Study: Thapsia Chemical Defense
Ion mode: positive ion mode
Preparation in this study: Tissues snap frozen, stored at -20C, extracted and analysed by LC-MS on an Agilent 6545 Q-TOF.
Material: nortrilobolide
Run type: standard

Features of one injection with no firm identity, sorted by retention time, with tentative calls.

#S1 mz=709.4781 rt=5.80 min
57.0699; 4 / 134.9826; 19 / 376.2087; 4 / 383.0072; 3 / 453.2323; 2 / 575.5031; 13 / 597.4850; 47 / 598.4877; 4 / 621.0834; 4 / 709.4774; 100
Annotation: Composition C38H71NaO8P+; not identified further.

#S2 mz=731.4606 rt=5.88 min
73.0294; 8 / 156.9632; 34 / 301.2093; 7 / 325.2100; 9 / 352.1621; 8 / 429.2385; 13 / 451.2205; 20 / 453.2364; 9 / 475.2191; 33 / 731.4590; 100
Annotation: By mass alone: 73.0294 C3H5O2+. Formula: undetermined. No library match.

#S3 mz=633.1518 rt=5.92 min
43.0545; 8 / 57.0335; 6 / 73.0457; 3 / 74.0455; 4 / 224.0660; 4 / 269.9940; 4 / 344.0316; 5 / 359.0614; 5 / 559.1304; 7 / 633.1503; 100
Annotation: By mass alone: 57.0335 C3H5O+, 43.0545 C3H7+. Formula: undetermined. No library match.

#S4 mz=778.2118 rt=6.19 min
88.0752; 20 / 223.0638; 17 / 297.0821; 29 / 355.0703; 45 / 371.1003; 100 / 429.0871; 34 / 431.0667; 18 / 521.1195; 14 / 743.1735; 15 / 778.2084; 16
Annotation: Reads as siloxane background ion. Estimated probability 0.95.

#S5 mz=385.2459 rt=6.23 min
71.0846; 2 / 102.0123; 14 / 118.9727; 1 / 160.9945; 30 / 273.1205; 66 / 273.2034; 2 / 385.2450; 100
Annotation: C19H37N4S2+; most likely C19H36N4S2 as [M+H]+. No structure assigned. Estimated probability 0.83.
Ranked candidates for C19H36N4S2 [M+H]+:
  4,6-bis(octylsulfanyl)-1,3,5-triazin-2-amine, CCCCCCCCSc1nc(N)nc(SCCCCCCCC)n1: 0.23
  6-(dioctylamino)-1H-1,3,5-triazine-2,4-dithione, CCCCCCCCN(CCCCCCCC)c1nc(=S)[nH]c(=S)[nH]1: 0.09
  CCCCC(CC)CSc1nc(N)nc(SCC(CC)CCCC)n1 (in silico): 0.07
  6-[bis(2-ethylhexyl)amino]-1H-1,3,5-triazine-2,4-dithione, CCCCC(CC)CN(CC(CC)CCCC)c1nc(=S)[nH]c(=S)[nH]1: 0.03
  not listed: 0.58
Annotated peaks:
  385.2450: C19H37N4S2+ precursor
  273.1205: C11H21N4S2+

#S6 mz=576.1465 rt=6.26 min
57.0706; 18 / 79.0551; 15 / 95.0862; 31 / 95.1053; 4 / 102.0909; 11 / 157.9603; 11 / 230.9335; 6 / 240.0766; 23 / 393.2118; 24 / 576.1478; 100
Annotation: By mass alone: 95.0862 C7H11+, 79.0551 C6H7+, 57.0706 C4H9+. Ranked ion formulas (unconfirmed): C23H31NO14P+ (67% of fragment height). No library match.

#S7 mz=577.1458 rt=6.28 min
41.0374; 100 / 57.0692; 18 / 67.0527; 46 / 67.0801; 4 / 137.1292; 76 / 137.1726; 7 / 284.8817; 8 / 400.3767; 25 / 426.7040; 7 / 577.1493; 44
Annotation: By mass alone: 57.0692 C4H9+, 41.0374 C3H5+. Ranked ion formulas (unconfirmed): C32H26NaO9+ (64% of fragment height); C24H30N2NaO11S+ (64% of fragment height). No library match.

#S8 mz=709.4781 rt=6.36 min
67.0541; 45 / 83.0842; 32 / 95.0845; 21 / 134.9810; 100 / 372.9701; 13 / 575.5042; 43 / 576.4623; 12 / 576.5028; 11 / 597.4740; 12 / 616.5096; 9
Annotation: Best ion formula, uncertain: C38H71NaO8P+. Estimated probability 0.58.
Ranked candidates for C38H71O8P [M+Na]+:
  CCCCCC=CCC=CCCCCCCCC(=O)OC(COC(=O)CCCCCCCCCCCCCCC)COP(=O)(O)OC: 0.05
  CCCCCC=CCC=CCCCCCCCCCC(=O)OC(COC(=O)CCCCCCCCCCCCC)COP(=O)(O)OC: 0.04
  CCCC=CCCCCCCCC(=O)OCC(COP(=O)(O)OC)OC(=O)CCCCCCCCCC=CCCCCCCCCC: 0.04
  CCCCCCC=CCC=CCCCCCCCCCC(=O)OC(COC(=O)CCCCCCCCCCCC)COP(=O)(O)OC: 0.04
  CCCCCCC=CCC=CCCCCCCCC(=O)OC(COC(=O)CCCCCCCCCCCCCC)COP(=O)(O)OC: 0.04
  not listed: 0.79
Annotated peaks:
  575.5042: C37H67O4+
  134.9810: CH5NaO4P+
  95.0845: C7H11+
  83.0842: C6H11+
  67.0541: C5H7+

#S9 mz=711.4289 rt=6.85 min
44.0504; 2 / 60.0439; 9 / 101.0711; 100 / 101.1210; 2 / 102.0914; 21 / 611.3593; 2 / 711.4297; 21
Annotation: By mass alone: 101.0711 C4H9N2O+, 60.0439 C2H6NO+. Formula: undetermined. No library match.

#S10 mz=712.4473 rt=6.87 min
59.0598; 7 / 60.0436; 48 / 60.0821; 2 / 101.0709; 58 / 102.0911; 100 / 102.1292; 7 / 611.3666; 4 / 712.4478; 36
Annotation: By mass alone: 101.0709 C4H9N2O+, 60.0436 C2H6NO+, 59.0598 C2H7N2+. Formula: undetermined. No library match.

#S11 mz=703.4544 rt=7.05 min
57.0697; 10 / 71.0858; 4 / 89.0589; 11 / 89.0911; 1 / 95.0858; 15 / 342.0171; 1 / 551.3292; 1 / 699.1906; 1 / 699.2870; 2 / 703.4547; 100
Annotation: Best ion formula, uncertain: C42H64NaO7+. This ion alone may not settle the call. Estimated probability 0.60.
Annotated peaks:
  703.4547: C42H64NaO7+ precursor
  551.3292: C32H48NaO6+
  95.0858: C7H11+
  71.0858: C5H11+
  57.0697: C4H9+

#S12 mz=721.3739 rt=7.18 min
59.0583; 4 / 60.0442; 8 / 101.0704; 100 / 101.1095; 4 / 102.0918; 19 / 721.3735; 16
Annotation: By mass alone: 102.0918 C5H12NO+, 101.0704 C4H9N2O+, 60.0442 C2H6NO+. Ranked ion formulas (unconfirmed): C33H57N2O15+ (79% of fragment height). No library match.

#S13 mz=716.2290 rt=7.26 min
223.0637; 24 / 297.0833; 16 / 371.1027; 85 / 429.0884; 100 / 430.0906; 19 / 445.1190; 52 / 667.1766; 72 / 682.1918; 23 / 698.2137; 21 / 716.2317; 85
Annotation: Reads as siloxane background ion. A better scan would help confirm this. Estimated probability 0.93.

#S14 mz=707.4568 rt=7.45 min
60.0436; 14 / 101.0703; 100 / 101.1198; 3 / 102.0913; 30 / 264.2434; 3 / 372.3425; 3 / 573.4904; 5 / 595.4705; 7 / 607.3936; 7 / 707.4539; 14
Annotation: By mass alone: 101.0703 C4H9N2O+, 60.0436 C2H6NO+. Formula: undetermined. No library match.

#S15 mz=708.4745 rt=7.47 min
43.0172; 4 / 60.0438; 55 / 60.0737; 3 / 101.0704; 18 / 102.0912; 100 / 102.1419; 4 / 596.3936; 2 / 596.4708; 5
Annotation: By mass alone: 101.0704 C4H9N2O+, 60.0438 C2H6NO+. Formula: undetermined. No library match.
